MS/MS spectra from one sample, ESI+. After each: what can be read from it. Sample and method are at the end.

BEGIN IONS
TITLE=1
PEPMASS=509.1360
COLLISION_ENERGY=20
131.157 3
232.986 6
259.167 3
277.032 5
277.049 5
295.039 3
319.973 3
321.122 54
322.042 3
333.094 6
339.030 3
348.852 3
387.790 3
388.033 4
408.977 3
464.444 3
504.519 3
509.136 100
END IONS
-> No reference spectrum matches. Ranked ion formulas (unconfirmed): C24H26N2NaO7S+ (63% of fragment height).

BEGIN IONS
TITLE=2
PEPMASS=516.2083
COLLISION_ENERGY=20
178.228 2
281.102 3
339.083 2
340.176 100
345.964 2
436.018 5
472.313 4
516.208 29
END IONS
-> Likely formula C23H33NO12 ([M+H]+, ion C23H34NO12+). A better scan would help confirm this.
Chance of each structure for C23H33NO12 [M+H]+: COc1cc(CCC(=O)OC(CC(=O)[O-])C[N+](C)(C)C)ccc1OC1OC(C(=O)O)C(O)C(O)C1O (in silico) (0.11); something else (0.89)
Annotated peaks: 340.176 = C17H26NO6+; 516.208 = precursor

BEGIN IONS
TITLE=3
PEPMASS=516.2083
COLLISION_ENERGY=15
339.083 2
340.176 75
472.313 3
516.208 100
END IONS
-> Likely formula C23H33NO12 ([M+H]+, ion C23H34NO12+).
Annotated peaks: 340.176 = C17H26NO6+; 516.208 = precursor

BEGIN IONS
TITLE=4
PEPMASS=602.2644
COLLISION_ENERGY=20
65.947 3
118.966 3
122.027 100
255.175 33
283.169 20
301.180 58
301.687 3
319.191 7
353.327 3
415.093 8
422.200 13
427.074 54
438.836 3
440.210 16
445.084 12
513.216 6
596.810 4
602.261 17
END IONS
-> Ion formula probably C28H44NO11S+.
Annotated peaks: 122.027 = C3H8NO2S+; 255.175 = C18H23O+; 283.169 = C19H23O2+; 301.180 = C19H25O3+; 319.191 = C19H27O4+; 422.200 = C22H32NO5S+; 440.210 = C22H34NO6S+; 513.216 = C25H37O9S+ (C3H7NO2 lost); 602.261 = precursor

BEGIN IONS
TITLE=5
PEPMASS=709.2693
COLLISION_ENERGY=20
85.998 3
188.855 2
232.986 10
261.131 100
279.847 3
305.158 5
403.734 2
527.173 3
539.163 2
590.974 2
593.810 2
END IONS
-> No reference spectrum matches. Ranked ion formulas (unconfirmed): C32H46NaO16+ (58% of fragment height).

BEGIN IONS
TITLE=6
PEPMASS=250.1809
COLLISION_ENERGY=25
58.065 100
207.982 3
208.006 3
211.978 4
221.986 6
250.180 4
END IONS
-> Tentatively N,O-Desmethyltramadol, CN(C)CC1CCCCC1(O)c1cccc(O)c1 (C15H23NO2, [M+H]+). A better scan would help confirm this.
Chance of each structure for C15H23NO2 [M+H]+: N,O-Desmethyltramadol, CN(C)CC1CCCCC1(O)c1cccc(O)c1 (0.52); something else (0.48)
Annotated peaks: 58.065 = C3H8N+; 250.180 = precursor

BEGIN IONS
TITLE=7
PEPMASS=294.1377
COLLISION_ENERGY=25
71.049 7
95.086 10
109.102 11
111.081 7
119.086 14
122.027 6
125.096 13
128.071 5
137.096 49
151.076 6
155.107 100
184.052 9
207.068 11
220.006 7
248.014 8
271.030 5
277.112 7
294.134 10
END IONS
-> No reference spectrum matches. Ranked ion formulas (unconfirmed): C12H24NO5S+ (73% of fragment height). The first would be C12H23NO5S as [M+H]+. Assuming C12H24NO5S+: fragments: 277.112 C12H21O5S+, 207.068 C8H15O4S+, 155.107 C9H15O2+, 151.076 C9H11O2+, 137.096 C9H13O+, 128.071 C6H10NO2+, 125.096 C8H13O+, 122.027 C3H8NO2S+, 119.086 C9H11+, 111.081 C7H11O+, 109.102 C8H13+, 95.086 C7H11+, 71.049 C4H7O+.

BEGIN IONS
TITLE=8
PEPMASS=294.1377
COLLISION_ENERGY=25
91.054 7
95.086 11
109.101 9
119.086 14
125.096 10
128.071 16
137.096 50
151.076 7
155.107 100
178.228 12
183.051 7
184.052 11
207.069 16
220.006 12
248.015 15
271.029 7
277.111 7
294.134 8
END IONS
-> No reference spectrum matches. Ranked ion formulas (unconfirmed): C12H24NO5S+ (70% of fragment height). By mass alone: 155.107 C9H15O2+, 137.096 C9H13O+, 128.071 C6H10NO2+, 125.096 C8H13O+, 119.086 C9H11+, 109.101 C8H13+, 95.086 C7H11+, 91.054 C7H7+.

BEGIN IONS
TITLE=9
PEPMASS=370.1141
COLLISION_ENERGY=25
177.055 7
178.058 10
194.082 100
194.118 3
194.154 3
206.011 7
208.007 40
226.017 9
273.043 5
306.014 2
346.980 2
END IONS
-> Ion formula probably C16H20NO9+.
Annotated peaks: 177.055 = C10H9O3+; 194.082 = C10H12NO3+

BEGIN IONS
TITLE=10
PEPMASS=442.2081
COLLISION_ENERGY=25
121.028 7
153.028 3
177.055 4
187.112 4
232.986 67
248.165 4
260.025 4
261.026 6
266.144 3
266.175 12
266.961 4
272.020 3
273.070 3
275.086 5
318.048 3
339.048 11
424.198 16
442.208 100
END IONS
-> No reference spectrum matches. Formula: undetermined. Mass differences fit H2O to 424.198, C6H8O6 to 266.175.

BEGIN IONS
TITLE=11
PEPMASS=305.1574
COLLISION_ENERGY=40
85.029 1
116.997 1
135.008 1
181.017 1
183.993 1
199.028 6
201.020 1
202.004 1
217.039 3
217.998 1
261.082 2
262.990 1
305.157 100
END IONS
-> Ion formula probably C12H26NaO7+. Another ion of the same compound would help confirm this.

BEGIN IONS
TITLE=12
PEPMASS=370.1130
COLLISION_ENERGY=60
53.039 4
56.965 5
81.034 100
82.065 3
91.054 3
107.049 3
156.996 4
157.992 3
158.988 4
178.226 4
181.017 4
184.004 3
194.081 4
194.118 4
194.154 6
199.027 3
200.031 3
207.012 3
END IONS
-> Ion formula probably C16H20NO9+. A better scan would help confirm this.
Annotated peaks: 81.034 = C5H5O+; 194.081 = C10H12NO3+; 194.118 = C11H16NO2+

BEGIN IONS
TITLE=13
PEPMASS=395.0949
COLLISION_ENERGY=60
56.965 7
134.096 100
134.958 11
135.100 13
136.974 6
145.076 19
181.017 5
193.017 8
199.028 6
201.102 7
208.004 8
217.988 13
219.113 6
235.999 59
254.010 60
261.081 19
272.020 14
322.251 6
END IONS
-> Ion formula C16H20NaO10+; adduct and structure open. A better scan would help confirm this. Much of the strong signal is not assigned to this ion.

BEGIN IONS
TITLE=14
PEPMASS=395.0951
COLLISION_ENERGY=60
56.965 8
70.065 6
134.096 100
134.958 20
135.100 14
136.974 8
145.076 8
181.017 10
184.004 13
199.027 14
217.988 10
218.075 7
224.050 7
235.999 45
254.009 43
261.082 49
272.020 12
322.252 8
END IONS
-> Ion formula C16H20NaO10+; adduct and structure open. A better scan would help confirm this. Much of the strong signal is not assigned to this ion.

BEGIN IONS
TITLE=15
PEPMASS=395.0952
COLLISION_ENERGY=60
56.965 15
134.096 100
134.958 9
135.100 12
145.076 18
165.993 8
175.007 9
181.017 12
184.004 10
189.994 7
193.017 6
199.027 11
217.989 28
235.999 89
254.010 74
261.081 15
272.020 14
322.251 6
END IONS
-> Ion formula C16H20NaO10+; adduct and structure open. A better scan would help confirm this. Much of the strong signal is not assigned to this ion.

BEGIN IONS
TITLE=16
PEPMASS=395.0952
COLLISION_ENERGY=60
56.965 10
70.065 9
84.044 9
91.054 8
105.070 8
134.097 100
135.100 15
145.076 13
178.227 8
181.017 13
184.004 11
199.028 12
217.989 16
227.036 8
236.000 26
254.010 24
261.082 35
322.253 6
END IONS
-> Ion formula C16H20NaO10+; adduct and structure open. A better scan would help confirm this. Much of the strong signal is not assigned to this ion.

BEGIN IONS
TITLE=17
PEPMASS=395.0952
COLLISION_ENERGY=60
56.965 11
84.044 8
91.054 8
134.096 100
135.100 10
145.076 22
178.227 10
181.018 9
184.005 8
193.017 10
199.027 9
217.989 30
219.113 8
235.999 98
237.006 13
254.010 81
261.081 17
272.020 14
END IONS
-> Ion formula C16H20NaO10+; adduct and structure open. A better scan would help confirm this. Much of the strong signal is not assigned to this ion.

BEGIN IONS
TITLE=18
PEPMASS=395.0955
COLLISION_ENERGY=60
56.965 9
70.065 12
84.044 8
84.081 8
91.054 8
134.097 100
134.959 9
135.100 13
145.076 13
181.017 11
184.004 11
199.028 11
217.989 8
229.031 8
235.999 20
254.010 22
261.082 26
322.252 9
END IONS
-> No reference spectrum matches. Formula: undetermined. By mass alone: 145.076 C9H9N2+, 134.097 C9H12N+, 91.054 C7H7+, 84.081 C5H10N+, 84.044 C4H6NO+, 70.065 C4H8N+.

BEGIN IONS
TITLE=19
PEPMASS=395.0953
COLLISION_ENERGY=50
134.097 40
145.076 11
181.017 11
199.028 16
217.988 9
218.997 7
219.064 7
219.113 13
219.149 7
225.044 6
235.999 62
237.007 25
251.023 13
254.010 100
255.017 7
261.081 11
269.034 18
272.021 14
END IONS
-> Ion formula C16H20NaO10+; adduct and structure open. A better scan would help confirm this. Much of the strong signal is not assigned to this ion.

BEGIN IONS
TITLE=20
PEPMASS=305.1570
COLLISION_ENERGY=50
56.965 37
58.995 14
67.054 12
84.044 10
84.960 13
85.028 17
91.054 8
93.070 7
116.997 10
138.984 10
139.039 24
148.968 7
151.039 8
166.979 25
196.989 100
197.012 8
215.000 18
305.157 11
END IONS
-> Ion formula probably C12H26NaO7+. Another ion of the same compound would help confirm this. Much of the strong signal is not assigned to this ion.

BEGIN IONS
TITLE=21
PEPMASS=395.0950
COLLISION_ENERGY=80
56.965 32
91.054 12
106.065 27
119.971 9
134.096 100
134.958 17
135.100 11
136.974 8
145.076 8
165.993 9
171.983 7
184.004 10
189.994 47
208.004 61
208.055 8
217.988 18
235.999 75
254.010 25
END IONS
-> Ion formula C16H20NaO10+; adduct and structure open. A better scan would help confirm this. Much of the strong signal is not assigned to this ion.

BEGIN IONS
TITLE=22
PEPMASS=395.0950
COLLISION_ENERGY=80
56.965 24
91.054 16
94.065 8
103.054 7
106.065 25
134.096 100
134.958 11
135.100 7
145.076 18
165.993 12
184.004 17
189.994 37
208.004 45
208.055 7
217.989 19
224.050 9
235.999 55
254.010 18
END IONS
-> Ion formula C16H20NaO10+; adduct and structure open. A better scan would help confirm this. Much of the strong signal is not assigned to this ion.

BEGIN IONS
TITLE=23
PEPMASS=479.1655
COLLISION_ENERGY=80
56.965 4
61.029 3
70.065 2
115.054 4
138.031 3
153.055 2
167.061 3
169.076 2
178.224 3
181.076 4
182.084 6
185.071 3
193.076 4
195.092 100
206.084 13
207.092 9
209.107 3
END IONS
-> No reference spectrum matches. Ranked ion formulas (unconfirmed): C22H27N2O10+ (90% of fragment height).

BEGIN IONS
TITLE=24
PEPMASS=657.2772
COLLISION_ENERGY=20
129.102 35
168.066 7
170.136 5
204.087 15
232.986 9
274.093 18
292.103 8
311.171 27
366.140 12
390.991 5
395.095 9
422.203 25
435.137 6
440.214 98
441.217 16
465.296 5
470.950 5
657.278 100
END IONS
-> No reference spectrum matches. Formula: undetermined. By mass alone: 168.066 C8H10NO3+, 129.102 C6H13N2O+.

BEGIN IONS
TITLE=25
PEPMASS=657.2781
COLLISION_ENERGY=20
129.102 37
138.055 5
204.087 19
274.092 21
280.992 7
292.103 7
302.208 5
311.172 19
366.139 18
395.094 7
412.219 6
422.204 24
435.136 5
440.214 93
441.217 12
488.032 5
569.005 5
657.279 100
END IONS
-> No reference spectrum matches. Formula: undetermined. By mass alone: 138.055 C7H8NO2+, 129.102 C6H13N2O+.

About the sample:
Source given for the study: Homo sapiens
Data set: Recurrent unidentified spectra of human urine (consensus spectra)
